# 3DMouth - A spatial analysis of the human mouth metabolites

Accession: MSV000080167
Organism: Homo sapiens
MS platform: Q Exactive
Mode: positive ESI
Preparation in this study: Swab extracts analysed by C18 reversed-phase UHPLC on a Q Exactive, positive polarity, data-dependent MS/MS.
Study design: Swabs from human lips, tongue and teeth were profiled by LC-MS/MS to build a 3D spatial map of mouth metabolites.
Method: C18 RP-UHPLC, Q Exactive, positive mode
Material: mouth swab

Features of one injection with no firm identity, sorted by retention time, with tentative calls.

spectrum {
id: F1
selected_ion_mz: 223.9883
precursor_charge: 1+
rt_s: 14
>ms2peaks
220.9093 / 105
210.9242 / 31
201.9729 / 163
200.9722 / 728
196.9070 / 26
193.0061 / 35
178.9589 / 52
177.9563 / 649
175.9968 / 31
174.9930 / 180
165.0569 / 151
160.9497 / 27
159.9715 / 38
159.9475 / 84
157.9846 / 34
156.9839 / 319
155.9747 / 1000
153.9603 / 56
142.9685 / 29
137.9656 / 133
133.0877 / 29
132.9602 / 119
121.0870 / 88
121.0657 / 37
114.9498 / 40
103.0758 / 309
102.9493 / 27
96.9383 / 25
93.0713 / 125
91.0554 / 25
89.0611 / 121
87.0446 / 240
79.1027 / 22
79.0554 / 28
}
Reads as inorganic or metal-containing ion.

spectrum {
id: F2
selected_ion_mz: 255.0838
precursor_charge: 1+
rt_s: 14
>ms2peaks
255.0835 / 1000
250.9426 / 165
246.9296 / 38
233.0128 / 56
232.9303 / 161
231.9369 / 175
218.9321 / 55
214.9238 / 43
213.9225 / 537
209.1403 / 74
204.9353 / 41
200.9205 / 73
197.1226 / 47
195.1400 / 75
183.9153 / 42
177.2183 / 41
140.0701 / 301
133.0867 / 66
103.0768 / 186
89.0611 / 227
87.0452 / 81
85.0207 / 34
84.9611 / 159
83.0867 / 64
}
Best ion formula, uncertain: C10H16NaO6+. This ion alone may not settle the call.

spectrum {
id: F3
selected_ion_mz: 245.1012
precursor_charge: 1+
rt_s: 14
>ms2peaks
245.1005 / 1000 "C10H14N4NaO2+ precursor"
226.8943 / 38
208.8861 / 36
189.0509 / 49
179.0022 / 26
173.0825 / 33 "C9H9N4+ loss of CH5NaO2"
158.1198 / 148
156.0753 / 35
155.0701 / 434
154.9816 / 25
134.8584 / 25
127.0768 / 28
115.0958 / 36
114.0916 / 735 "C6H12NO+"
111.0453 / 111 "C6H7O2+"
85.0658 / 24
85.0602 / 24
84.9609 / 41
83.0503 / 104 "C5H7O+"
80.0706 / 27
}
Best ion formula, uncertain: C10H14N4NaO2+. A better scan would help confirm this.

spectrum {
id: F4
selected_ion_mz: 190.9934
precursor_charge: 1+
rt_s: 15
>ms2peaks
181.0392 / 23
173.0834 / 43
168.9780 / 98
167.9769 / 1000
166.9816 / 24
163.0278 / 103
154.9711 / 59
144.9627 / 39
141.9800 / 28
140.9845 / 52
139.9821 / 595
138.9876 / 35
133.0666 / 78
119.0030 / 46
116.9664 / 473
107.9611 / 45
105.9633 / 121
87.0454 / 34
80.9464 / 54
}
Reads as inorganic or metal-containing ion.

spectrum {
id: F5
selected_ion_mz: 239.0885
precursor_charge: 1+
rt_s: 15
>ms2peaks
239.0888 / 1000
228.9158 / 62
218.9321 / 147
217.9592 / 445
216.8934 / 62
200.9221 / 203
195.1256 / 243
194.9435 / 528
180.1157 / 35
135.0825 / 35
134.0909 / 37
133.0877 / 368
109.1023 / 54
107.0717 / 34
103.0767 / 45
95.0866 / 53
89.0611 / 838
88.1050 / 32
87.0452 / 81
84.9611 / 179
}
Best ion formula, uncertain: C10H16NaO5+. This ion alone may not settle the call. Some main peaks are unassigned, so the spectrum may be mixed.

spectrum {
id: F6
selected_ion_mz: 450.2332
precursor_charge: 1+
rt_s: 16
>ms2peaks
435.2207 / 26
434.2101 / 265
433.2065 / 896 "C20H33O10+ loss of NH3"
433.1500 / 38
390.1906 / 34
389.1801 / 107 "C18H29O9+ loss of C2H7NO"
345.1603 / 23
261.1369 / 30
217.1069 / 171 "C10H17O5+"
199.0989 / 27
173.0809 / 212 "C8H13O4+"
156.0737 / 97
155.0702 / 1000
129.0564 / 33
127.0754 / 40
113.0611 / 21
111.0443 / 112 "C6H7O2+"
83.0497 / 48 "C5H7O+"
}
[M+NH4]+ of C20H32O10, probably 1,4,7,14,17,20-hexaoxacyclohexacosane-8,13,21,26-tetrone, O=C1CCCCC(=O)OCCOCCOC(=O)CCCCC(=O)OCCOCCO1.
Possible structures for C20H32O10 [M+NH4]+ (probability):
  1,4,7,14,17,20-hexaoxacyclohexacosane-8,13,21,26-tetrone, O=C1CCCCC(=O)OCCOCCOC(=O)CCCCC(=O)OCCOCCO1 (0.74)
  something else (0.26)

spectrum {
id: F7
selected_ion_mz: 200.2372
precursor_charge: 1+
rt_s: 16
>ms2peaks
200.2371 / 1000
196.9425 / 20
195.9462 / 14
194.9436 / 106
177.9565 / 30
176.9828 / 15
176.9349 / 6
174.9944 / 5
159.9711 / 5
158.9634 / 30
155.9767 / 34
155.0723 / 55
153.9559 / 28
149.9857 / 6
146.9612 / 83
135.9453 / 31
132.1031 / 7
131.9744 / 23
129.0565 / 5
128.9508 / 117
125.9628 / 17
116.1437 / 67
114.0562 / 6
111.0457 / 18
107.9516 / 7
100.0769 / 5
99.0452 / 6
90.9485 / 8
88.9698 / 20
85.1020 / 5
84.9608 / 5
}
Best ion formula, uncertain: C13H30N+. A better scan would help confirm this.

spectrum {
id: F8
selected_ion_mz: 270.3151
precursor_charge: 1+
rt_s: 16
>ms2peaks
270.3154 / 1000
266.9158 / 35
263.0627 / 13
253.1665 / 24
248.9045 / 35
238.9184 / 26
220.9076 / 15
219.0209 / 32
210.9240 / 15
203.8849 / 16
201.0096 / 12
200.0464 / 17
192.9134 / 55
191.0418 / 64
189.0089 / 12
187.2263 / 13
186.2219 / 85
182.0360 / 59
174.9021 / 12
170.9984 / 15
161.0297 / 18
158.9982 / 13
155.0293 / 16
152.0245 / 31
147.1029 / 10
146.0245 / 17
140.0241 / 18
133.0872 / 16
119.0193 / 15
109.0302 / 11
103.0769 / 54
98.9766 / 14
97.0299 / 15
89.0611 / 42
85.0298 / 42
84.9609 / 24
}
Best ion formula, uncertain: C18H40N+.

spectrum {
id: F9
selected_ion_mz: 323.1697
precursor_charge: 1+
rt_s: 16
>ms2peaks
261.1363 / 34
218.1133 / 51
217.1069 / 391 "C10H17O5+"
207.0082 / 43
173.0833 / 236
163.0622 / 44
155.0702 / 175
145.0495 / 345 "C6H9O4+"
129.0563 / 30
127.0391 / 321 "C6H7O3+"
112.0508 / 141
111.0457 / 99
109.0287 / 123 "C6H5O2+"
99.0454 / 31
97.0288 / 240 "C5H5O2+"
91.0402 / 29
87.0455 / 34
85.0289 / 1000 "C4H5O2+"
81.0348 / 39
}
C14H27O8+; most likely C14H26O8 as [M+H]+. No structure assigned.

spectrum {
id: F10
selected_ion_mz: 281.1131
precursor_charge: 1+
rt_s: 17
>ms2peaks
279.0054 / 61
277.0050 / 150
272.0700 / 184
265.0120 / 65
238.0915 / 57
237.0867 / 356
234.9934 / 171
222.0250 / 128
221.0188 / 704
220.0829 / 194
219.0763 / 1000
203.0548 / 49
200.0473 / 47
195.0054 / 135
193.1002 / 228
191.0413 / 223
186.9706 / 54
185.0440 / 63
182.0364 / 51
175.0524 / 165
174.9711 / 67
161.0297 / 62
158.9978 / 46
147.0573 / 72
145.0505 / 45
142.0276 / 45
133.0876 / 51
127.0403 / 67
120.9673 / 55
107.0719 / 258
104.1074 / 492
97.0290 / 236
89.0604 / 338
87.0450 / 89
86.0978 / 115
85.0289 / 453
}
Best ion formula, uncertain: C13H17N2O5+.

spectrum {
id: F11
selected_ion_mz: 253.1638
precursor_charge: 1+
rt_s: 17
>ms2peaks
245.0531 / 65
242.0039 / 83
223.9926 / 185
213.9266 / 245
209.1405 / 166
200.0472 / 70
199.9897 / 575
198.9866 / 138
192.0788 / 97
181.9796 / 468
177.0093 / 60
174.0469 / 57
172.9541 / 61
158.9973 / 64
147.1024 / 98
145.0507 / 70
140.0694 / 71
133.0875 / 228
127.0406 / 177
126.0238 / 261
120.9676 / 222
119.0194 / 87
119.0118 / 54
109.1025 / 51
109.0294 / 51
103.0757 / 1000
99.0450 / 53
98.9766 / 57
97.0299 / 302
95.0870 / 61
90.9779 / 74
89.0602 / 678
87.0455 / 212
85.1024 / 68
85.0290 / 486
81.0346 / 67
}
The ion is C11H25O6+. A better scan would help confirm this. Some main peaks are unassigned, so the spectrum may be mixed.

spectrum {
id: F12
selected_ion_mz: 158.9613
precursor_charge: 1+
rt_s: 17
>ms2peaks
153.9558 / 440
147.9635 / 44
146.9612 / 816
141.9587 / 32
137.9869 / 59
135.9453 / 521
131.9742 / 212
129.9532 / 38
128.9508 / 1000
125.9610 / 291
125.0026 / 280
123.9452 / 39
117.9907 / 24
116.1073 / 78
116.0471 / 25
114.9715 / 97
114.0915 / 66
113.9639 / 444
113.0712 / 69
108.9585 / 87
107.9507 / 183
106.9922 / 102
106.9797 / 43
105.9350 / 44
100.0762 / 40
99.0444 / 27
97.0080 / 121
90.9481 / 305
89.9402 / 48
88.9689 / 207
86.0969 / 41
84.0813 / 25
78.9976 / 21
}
Reads as inorganic or metal-containing ion.

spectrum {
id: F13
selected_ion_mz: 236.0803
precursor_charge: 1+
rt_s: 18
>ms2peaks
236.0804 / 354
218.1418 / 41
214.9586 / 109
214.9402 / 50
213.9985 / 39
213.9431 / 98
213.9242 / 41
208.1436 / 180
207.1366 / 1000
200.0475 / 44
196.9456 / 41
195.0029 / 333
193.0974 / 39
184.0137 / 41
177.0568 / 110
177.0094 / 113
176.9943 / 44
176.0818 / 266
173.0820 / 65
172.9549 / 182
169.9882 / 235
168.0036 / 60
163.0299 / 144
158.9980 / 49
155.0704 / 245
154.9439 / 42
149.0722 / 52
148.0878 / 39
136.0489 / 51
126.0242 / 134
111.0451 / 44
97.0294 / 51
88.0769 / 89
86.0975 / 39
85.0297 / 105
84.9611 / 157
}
Low-mass fragments fit 97.0294 C5H5O2+, 88.0769 C4H10NO+, 85.0297 C4H5O2+. Formula: undetermined. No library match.

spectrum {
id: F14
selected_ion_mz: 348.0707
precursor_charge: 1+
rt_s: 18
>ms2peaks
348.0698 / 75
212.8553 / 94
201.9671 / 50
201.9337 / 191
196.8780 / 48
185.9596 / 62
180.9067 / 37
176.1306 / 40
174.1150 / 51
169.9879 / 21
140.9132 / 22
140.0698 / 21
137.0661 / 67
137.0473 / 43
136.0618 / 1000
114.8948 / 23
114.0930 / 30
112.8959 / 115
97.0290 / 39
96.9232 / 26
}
[M+H]+ of C10H14N5O7P; best candidate, uncertain: adenosine 5'-monophosphate, Nc1ncnc2c1ncn2C1OC(COP(=O)(O)O)C(O)C1O. Likely class: Purine nucleotides.
Possible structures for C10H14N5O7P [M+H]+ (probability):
  adenosine 5'-monophosphate, Nc1ncnc2c1ncn2C1OC(COP(=O)(O)O)C(O)C1O (0.51)
  2'-Adenylic acid, Nc1ncnc2c1ncn2C1OC(CO)C(O)C1OP(=O)(O)O (0.06)
  7-(5-O-phosphono-ribofuranosyl)-7H-purin-2-amine, N=c1nc2ncn(C3OC(COP(=O)(O)O)C(O)C3O)c2c[nH]1 (0.04)
  something else (0.39)

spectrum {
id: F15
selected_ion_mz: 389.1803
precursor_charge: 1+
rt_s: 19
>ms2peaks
389.1803 / 365 "C18H29O9+ precursor"
345.1607 / 49
336.7875 / 51
261.1375 / 34
217.1104 / 161
214.8534 / 37
212.8518 / 145
196.8778 / 172
196.0955 / 62
185.9599 / 69
180.9062 / 36
174.0869 / 33
173.0809 / 285 "C8H13O4+"
167.0336 / 62 "C8H7O4+"
156.0758 / 108
155.0702 / 1000
149.0234 / 515 "C8H5O3+"
129.0566 / 59
127.0769 / 43 "C7H11O2+"
114.8934 / 142
112.8960 / 428
111.0457 / 183
101.0607 / 23
96.9232 / 41
83.0865 / 23
83.0497 / 73 "C5H7O+"
}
[M+H]+ of C18H28O9; a weak lead is 1,4,7,14,17-pentaoxacyclotricosane-8,13,18,23-tetrone, O=C1CCCCC(=O)OCCOC(=O)CCCCC(=O)OCCOCCO1 or something close to it.
Possible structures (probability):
  1,4,7,14,17-pentaoxacyclotricosane-8,13,18,23-tetrone, O=C1CCCCC(=O)OCCOC(=O)CCCCC(=O)OCCOCCO1 as [M+H]+ (0.27)
  O=C(O)CCCCC(=O)OCCOCCOCCOC(=O)CCCCC(=O)O as [M+H-H2O]+ (0.05)
  something else (0.68)

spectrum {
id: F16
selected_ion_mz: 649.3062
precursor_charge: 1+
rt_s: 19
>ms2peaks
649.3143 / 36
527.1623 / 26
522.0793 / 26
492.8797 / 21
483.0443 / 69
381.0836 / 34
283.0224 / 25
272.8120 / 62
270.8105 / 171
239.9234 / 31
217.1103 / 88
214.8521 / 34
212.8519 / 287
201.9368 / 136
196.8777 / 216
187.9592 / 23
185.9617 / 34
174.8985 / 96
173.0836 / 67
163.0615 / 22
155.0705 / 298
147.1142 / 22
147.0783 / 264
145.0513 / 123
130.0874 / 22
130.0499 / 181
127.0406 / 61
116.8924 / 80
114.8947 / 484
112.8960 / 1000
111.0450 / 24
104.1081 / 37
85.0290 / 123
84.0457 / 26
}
Low-mass fragments fit 130.0499 C5H8NO3+, 85.0290 C4H5O2+. Formula: undetermined. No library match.
